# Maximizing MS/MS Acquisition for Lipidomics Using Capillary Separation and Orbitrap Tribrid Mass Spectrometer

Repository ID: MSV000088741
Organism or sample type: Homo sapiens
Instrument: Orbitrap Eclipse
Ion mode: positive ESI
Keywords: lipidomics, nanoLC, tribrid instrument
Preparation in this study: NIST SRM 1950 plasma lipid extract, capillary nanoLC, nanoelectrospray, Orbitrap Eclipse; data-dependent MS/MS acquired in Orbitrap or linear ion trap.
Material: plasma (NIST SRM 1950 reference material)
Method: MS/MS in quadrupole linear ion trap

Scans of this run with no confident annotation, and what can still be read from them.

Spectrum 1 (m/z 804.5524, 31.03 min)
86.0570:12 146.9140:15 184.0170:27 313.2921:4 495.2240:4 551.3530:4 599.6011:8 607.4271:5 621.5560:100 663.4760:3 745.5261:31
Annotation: Composition C46H79NO8P+; not identified further. This scan alone may not settle the call.

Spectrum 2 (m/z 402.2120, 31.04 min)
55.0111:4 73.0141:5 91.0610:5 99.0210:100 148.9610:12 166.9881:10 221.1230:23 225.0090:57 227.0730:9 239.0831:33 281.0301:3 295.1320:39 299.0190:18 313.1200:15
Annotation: Likely siloxane background ion. This scan alone may not settle the call. (p = 0.93)

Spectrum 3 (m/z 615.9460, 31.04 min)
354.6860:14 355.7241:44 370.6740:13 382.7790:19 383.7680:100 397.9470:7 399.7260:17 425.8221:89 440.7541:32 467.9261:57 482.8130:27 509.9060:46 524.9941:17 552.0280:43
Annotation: Likely inorganic or metal-containing ion. (p = 0.65)

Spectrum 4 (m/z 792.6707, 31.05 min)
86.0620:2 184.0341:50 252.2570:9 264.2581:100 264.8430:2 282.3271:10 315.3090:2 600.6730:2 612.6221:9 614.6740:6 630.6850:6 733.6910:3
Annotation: Best ion formula, uncertain: C48H90NO7+. This scan alone may not settle the call. Some main peaks are unassigned, so the spectrum may be mixed.

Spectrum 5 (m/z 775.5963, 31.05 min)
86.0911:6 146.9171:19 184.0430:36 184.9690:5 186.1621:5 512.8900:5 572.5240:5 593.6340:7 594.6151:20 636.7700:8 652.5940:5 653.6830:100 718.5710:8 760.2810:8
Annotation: Best ion formula, uncertain: C42H84N2O8P+. Some main peaks are unassigned, so the spectrum may be mixed.

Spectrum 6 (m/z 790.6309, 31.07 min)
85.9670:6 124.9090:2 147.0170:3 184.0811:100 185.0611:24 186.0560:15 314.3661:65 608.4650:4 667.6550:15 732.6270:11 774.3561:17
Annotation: Best ion formula, uncertain: C44H89NO8P+.

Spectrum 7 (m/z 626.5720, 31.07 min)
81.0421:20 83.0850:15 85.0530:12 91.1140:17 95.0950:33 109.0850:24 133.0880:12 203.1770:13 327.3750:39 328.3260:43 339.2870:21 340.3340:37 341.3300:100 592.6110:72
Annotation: Best ion formula, uncertain: C38H76NO5+.

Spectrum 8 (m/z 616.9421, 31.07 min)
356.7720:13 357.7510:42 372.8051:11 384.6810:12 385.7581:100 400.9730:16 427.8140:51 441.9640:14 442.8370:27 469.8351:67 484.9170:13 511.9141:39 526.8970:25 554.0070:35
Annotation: Likely inorganic or metal-containing ion. (p = 0.65)

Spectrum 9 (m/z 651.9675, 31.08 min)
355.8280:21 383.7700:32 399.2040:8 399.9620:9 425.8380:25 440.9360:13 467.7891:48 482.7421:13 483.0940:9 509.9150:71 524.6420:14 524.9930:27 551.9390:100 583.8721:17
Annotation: Likely inorganic or metal-containing ion. (p = 0.65)

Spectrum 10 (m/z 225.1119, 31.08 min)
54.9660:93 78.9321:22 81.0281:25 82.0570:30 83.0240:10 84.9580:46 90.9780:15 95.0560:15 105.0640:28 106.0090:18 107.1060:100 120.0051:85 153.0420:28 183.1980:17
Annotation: Composition C12H17O4+; not identified further. This scan alone may not settle the call. Some main peaks are unassigned, so the spectrum may be mixed.

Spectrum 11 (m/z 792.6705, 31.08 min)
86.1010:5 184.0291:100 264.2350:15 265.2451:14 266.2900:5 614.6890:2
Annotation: Best ion formula, uncertain: C48H90NO7+. This scan alone may not settle the call.

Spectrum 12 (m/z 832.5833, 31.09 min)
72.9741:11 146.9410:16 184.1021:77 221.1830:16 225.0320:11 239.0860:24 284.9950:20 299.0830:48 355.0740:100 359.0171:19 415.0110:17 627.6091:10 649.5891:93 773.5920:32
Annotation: Best ion formula, uncertain: C48H83NO8P+. This scan alone may not settle the call.

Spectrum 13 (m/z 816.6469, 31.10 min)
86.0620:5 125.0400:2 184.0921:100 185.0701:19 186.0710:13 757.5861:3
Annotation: Best ion formula, uncertain: C46H91NO8P+. Some main peaks are unassigned, so the spectrum may be mixed.

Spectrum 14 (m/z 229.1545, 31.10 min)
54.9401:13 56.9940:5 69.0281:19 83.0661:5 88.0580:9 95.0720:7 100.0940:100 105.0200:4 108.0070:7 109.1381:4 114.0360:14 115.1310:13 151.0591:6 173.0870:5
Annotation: Best ion formula, uncertain: C11H21N2O3+. This scan alone may not settle the call. Some main peaks are unassigned, so the spectrum may be mixed.

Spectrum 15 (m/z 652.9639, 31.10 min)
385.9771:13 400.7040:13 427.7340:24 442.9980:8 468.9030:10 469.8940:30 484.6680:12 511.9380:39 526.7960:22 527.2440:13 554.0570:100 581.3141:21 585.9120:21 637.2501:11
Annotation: Likely inorganic or metal-containing ion. This scan alone may not settle the call. (p = 0.78)

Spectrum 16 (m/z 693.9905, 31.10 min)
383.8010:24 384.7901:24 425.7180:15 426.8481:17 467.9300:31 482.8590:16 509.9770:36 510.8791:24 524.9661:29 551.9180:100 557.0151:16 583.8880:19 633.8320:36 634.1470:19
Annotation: Likely inorganic or metal-containing ion. (p = 0.65)

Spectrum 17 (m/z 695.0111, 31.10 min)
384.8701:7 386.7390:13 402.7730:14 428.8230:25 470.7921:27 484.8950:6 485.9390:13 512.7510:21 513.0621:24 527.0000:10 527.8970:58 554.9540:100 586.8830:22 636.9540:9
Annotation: Likely inorganic or metal-containing ion. (p = 0.65)

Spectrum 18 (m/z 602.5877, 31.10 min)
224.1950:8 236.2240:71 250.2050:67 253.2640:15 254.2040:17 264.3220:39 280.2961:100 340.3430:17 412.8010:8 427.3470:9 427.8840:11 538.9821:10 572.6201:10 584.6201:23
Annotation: Best ion formula, uncertain: C40H76NO2+. This scan alone may not settle the call. Some main peaks are unassigned, so the spectrum may be mixed.

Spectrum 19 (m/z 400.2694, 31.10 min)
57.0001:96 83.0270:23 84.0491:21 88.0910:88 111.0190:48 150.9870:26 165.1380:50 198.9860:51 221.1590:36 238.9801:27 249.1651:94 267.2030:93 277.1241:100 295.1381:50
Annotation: Best ion formula, uncertain: C21H38NO6+. This scan alone may not settle the call. Some main peaks are unassigned, so the spectrum may be mixed.

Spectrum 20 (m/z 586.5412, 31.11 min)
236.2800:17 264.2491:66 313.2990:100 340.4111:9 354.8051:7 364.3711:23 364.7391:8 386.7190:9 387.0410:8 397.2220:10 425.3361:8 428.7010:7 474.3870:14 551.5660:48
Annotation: Best ion formula, uncertain: C35H72NO5+.

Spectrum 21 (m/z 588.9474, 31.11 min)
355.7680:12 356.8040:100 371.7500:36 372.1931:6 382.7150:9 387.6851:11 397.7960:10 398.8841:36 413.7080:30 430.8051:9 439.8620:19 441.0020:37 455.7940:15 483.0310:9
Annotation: Likely inorganic or metal-containing ion. (p = 0.65)

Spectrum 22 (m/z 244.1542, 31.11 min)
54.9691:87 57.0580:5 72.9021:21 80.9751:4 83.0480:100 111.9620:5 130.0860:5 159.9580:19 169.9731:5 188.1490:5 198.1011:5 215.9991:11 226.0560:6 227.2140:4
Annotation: Best ion formula, uncertain: C12H22NO4+. Some main peaks are unassigned, so the spectrum may be mixed.

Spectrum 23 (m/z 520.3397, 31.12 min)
85.9880:7[C2NO3+] 102.1140:13 104.0461:67 159.0690:5 184.0491:100 258.1651:3 299.2620:2 299.9151:2 383.2460:6 502.3951:15
Annotation: Composition C26H51NO7P+; not identified further. Class: Glycerophospholipids. This scan alone may not settle the call. (p = 0.97)

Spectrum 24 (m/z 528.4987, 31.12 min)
57.0730:4 70.9380:5 85.0980:9 86.9460:3 89.1120:2 97.0481:2 102.0910:100[C5H12NO+] 104.1050:18 184.0910:31 271.1561:3 457.4840:4 469.2921:3 510.3061:5 510.7280:4
Annotation: Best ion formula, uncertain: C32H66NO4+. (p = 0.69)

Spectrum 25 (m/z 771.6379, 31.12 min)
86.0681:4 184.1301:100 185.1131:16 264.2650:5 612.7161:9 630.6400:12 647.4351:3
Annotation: Best ion formula, uncertain: C44H88N2O6P+. This scan alone may not settle the call. Some main peaks are unassigned, so the spectrum may be mixed.

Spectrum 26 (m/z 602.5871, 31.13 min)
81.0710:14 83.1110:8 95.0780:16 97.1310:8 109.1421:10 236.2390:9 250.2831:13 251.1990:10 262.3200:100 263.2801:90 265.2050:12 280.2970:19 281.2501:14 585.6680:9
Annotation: Best ion formula, uncertain: C40H76NO2+. This scan alone may not settle the call. Some main peaks are unassigned, so the spectrum may be mixed.

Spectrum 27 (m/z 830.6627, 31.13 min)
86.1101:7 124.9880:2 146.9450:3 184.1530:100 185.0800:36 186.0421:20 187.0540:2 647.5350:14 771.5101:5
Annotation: Best ion formula, uncertain: C47H93NO8P+. Some main peaks are unassigned, so the spectrum may be mixed.

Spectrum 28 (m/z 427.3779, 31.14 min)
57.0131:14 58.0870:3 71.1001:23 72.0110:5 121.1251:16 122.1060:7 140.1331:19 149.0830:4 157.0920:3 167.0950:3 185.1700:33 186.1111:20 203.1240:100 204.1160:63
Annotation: Composition C26H51O4+; not identified further. This scan alone may not settle the call. Some main peaks are unassigned, so the spectrum may be mixed.

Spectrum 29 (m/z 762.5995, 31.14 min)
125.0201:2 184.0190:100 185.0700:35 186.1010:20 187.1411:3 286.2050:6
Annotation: Best ion formula, uncertain: C42H85NO8P+. Some main peaks are unassigned, so the spectrum may be mixed.
